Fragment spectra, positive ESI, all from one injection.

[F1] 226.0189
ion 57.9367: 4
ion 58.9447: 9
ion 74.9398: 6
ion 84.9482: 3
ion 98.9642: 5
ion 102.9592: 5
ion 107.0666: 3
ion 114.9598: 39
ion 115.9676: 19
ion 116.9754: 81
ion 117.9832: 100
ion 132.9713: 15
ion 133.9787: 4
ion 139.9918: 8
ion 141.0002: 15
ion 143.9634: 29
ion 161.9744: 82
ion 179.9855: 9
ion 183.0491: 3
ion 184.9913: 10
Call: Reads as inorganic or metal-containing ion. tR 8.3 min.

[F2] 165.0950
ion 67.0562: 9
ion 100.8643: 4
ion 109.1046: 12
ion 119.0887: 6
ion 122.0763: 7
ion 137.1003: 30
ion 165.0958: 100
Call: Losses from the precursor: CO to 137.1003, CH2O2 to 119.0887. tR 8.7 min.

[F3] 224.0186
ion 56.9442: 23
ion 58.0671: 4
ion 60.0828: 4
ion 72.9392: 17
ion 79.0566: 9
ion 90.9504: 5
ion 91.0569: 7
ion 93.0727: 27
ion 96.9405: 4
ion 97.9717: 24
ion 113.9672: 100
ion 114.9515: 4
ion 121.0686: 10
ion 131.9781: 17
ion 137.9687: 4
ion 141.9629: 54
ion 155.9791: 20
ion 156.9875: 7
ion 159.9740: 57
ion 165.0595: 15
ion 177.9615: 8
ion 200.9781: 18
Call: Reads as inorganic or metal-containing ion. A better scan would help confirm this. tR 8.8 min.

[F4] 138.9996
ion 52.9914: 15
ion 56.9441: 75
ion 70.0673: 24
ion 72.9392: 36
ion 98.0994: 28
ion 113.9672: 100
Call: Reads as inorganic or metal-containing ion. tR 8.9 min.

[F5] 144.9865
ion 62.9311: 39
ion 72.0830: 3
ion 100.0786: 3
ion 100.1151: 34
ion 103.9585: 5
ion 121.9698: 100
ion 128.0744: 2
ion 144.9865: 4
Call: Reads as inorganic or metal-containing ion. tR 9.0 min.

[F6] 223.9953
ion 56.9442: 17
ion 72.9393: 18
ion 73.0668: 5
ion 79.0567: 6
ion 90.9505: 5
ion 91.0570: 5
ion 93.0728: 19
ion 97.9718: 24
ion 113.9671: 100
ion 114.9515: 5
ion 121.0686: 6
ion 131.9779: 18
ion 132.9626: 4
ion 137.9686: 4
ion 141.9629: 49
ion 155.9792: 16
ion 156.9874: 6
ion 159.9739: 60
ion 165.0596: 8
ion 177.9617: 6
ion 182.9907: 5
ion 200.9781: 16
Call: Reads as inorganic or metal-containing ion. tR 9.0 min.

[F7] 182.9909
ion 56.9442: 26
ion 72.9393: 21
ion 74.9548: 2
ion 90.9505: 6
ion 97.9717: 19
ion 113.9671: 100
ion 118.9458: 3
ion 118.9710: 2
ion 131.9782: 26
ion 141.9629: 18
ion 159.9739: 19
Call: Reads as inorganic or metal-containing ion. tR 9.0 min.

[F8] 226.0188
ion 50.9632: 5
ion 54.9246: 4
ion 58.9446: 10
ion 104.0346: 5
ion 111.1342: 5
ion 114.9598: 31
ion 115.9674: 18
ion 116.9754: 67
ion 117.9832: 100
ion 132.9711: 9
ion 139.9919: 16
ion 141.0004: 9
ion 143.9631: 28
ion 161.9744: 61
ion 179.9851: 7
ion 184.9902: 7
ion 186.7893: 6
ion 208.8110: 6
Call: Reads as inorganic or metal-containing ion. tR 9.3 min.

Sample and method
Sample origin: Mus musculus
Mass spectrometer: Q Exactive
Study: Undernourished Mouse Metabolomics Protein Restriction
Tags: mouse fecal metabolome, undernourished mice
